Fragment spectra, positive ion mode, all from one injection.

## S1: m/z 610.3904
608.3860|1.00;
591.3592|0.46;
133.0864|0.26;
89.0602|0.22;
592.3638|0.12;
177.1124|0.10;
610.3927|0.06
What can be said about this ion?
By mass alone: 89.0602 C4H9O2+. Retention time: 2.9 min.

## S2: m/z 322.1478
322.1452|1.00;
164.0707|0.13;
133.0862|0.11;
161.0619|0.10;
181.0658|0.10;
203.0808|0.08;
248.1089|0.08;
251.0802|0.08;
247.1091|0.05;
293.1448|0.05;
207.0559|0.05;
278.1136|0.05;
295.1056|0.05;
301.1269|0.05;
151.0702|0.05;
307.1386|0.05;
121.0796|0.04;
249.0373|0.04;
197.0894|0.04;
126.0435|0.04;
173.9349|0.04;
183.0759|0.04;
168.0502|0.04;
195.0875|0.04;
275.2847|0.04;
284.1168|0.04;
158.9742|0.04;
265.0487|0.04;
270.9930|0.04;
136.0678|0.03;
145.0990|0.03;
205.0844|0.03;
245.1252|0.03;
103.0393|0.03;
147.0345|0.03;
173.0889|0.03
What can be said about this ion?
By mass alone: 103.0393 C4H7O3+. Retention time: 2.9 min.

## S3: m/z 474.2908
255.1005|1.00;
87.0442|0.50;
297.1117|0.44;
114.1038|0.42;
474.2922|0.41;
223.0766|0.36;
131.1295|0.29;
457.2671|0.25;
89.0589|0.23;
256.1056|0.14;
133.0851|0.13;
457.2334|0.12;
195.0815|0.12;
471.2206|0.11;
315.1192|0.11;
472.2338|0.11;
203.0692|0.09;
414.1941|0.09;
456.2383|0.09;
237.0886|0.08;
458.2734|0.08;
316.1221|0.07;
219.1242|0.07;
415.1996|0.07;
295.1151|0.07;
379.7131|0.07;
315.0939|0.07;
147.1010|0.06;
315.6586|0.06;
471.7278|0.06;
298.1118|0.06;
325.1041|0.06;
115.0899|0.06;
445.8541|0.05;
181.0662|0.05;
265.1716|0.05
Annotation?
Composition C20H44NO11+; not identified further. Likely class: Organooxygen compounds. A better scan would help confirm this. Retention time: 3.0 min.
Annotated peaks: m/z 87.0442 C4H7O2+; m/z 89.0589 C4H9O2+; m/z 147.1010 C7H15O3+; m/z 203.0692 C12H11O3+; m/z 255.1005 C16H15O3+; m/z 316.1221 C10H22NO10+; m/z 474.2922 C20H44NO11+ (precursor)

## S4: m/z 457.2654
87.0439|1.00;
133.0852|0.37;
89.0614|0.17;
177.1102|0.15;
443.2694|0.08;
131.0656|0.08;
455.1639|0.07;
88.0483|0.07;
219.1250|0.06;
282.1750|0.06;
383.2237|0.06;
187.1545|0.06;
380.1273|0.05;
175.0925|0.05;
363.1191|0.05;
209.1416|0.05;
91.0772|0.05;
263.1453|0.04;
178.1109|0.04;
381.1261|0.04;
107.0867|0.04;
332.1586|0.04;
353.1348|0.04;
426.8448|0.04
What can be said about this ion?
Best ion formula, uncertain: C20H41O11+. Retention time: 3.0 min.
Annotated peaks: m/z 87.0439 C4H7O2+
Chance of each structure for C20H40O11 [M+H]+: COC(=O)CCOCCOCCOCCOCCOCCOCCOCCOCCO, p=0.07; CC(=O)OCCOCCOCCOCCOCCOCCOCCOCCOCCO (in silico), p=0.05; other, p=0.88

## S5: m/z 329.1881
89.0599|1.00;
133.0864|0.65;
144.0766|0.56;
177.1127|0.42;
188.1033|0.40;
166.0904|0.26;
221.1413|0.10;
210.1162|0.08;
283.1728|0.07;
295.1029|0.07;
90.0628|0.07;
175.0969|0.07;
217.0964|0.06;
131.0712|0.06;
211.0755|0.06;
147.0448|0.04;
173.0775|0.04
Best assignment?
By mass alone: 89.0599 C4H9O2+. Retention time: 3.0 min.

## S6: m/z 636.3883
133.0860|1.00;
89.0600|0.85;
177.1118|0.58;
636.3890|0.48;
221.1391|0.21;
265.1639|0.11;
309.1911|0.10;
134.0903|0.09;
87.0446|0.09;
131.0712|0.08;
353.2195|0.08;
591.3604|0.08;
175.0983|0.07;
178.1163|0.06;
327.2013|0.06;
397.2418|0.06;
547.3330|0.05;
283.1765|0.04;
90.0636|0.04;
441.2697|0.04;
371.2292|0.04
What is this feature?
By mass alone: 89.0600 C4H9O2+, 87.0446 C4H7O2+. Retention time: 3.0 min.

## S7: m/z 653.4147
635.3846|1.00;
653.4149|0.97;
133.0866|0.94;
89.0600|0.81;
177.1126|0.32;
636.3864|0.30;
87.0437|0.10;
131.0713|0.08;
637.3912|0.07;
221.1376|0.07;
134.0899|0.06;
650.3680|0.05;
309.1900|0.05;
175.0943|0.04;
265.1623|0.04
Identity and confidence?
By mass alone: 89.0600 C4H9O2+, 87.0437 C4H7O2+. Retention time: 3.0 min.

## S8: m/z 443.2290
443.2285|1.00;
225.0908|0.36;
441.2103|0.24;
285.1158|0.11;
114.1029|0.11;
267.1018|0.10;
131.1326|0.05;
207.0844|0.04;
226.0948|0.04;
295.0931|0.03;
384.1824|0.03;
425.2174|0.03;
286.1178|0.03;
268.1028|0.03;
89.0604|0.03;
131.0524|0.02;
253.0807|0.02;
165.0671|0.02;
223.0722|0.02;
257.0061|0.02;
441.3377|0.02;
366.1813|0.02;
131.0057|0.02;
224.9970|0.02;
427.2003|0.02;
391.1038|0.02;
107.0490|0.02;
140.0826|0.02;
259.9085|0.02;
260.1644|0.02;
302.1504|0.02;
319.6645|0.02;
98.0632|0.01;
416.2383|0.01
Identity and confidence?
C23H31N4O5+; most likely C23H30N4O5 as [M+H]+. No structure assigned. Retention time: 3.0 min.
Annotated peaks: m/z 107.0490 C7H7O+; m/z 114.1029 C5H12N3+; m/z 223.0722 C10H11N2O4+; m/z 225.0908 C15H13O2+; m/z 253.0807 C11H13N2O5+; m/z 260.1644 C16H22NO2+; m/z 267.1018 C17H15O3+; m/z 285.1158 C20H15NO+•; m/z 302.1504 C16H20N3O3+; m/z 366.1813 C21H24N3O3+ (loss of C2H7NO2); m/z 425.2174 C23H29N4O4+ (loss of H2O); m/z 443.2285 C23H31N4O5+ (precursor)

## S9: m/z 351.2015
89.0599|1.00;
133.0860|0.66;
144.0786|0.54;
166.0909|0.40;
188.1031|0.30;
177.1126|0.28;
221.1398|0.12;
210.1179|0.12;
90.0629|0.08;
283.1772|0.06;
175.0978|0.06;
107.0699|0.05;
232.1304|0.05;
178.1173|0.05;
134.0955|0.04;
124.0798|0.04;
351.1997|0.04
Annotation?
Best ion formula, uncertain: C16H31O8+. This ion alone may not settle the call. Retention time: 3.0 min.
Annotated peaks: m/z 89.0599 C4H9O2+; m/z 107.0699 C4H11O3+; m/z 177.1126 C8H17O4+; m/z 351.1997 C16H31O8+ (precursor)

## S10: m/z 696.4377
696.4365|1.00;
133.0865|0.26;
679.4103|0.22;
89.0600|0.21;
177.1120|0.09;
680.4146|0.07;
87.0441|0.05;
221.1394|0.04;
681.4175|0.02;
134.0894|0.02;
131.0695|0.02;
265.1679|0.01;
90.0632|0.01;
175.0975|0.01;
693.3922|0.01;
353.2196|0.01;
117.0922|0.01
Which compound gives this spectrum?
Likely HO-PEG15-OH, OCCOCCOCCOCCOCCOCCOCCOCCOCCOCCOCCOCCOCCOCCOCCO (C30H62O16, [M+NH4]+). Likely class: Organooxygen compounds. Retention time: 3.1 min.
Annotated peaks: m/z 87.0441 C4H7O2+; m/z 89.0600 C4H9O2+ from *CCOCCO; m/z 131.0695 C6H11O3+; m/z 177.1120 C8H17O4+ from *CCOCCOCCOCCO; m/z 221.1394 C13H19NO2+•; m/z 679.4103 C30H63O16+ (loss of NH3); m/z 696.4365 C30H66NO16+ (precursor)
Chance of each structure for C30H62O16 [M+NH4]+: HO-PEG15-OH, OCCOCCOCCOCCOCCOCCOCCOCCOCCOCCOCCOCCOCCOCCOCCO, p=0.76; other, p=0.24

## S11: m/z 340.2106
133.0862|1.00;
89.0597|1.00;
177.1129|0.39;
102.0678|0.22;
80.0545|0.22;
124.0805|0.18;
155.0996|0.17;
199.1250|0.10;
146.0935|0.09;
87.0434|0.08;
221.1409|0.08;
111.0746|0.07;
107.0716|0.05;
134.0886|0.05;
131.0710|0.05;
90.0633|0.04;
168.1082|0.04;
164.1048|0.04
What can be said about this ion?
By mass alone: 89.0597 C4H9O2+, 87.0434 C4H7O2+. Retention time: 3.1 min.

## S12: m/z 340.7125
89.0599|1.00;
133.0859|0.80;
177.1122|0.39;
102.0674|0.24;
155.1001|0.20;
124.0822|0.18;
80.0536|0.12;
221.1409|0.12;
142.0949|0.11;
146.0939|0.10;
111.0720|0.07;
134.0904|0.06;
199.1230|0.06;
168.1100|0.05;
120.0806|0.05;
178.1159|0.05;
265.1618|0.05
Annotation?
By mass alone: 120.0806 C8H10N+, 89.0599 C4H9O2+. Retention time: 3.1 min.

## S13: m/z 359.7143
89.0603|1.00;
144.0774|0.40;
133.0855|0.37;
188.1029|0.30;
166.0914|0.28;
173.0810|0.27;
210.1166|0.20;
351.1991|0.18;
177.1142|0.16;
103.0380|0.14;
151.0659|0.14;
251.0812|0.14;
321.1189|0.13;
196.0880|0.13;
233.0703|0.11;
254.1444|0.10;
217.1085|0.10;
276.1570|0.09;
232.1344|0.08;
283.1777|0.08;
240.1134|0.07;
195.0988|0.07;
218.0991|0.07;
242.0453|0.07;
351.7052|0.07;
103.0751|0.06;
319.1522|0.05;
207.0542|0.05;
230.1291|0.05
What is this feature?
By mass alone: 103.0380 C4H7O3+, 89.0603 C4H9O2+. Retention time: 3.1 min.

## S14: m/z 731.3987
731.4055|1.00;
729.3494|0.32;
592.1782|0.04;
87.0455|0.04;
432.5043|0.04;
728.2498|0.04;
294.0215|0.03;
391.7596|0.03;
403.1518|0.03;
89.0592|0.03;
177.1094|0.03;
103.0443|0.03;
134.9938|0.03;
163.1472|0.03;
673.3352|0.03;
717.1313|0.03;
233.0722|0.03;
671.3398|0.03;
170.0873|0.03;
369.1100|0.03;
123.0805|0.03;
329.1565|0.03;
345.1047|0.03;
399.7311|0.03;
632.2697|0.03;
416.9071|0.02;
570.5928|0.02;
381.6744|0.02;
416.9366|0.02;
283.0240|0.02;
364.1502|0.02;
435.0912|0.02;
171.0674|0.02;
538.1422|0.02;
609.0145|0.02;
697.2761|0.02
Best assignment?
Best ion formula, uncertain: C31H64NaO17+. This ion alone may not settle the call. Retention time: 3.1 min.

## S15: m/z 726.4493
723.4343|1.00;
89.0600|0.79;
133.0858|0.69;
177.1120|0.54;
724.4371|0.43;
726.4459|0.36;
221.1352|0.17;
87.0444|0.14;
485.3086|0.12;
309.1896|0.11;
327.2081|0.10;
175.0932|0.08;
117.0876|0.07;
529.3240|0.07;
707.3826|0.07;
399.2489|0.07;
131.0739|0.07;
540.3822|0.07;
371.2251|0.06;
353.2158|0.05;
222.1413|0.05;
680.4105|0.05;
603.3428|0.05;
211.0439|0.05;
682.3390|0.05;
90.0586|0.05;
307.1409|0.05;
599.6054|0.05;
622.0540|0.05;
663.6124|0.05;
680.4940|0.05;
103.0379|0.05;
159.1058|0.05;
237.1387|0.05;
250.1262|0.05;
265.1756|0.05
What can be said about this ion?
C31H68NO17+; most likely C31H64O17 as [M+NH4]+. No structure assigned. Retention time: 3.1 min.
Annotated peaks: m/z 87.0444 C4H7O2+; m/z 89.0600 C4H9O2+; m/z 103.0379 C4H7O3+; m/z 177.1120 C8H17O4+; m/z 211.0439 C6H11O8+; m/z 309.1896 C14H29O7+; m/z 327.2081 C25H27+; m/z 353.2158 C16H33O8+; m/z 371.2251 C16H35O9+; m/z 726.4459 C31H68NO17+ (precursor)

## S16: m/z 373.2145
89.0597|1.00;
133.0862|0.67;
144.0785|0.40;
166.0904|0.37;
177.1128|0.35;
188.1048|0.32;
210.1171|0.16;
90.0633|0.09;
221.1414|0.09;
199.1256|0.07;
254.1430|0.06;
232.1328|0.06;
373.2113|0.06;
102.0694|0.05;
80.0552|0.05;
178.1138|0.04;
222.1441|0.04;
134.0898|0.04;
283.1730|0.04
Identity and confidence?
Probably not a sample metabolite as such: magnesium adduct ion, MgC11H33N4O8+. Retention time: 3.1 min.

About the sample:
Organism: Homo sapiens
Acquired on: maXis impact HD
Extract: 90% ethanol-water
Method: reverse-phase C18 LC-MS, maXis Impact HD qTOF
Material: stool (fecal swab)
Dataset: American Gut Phase 1 - Metabolomics
Keywords: human, stool, fecal, metabolome
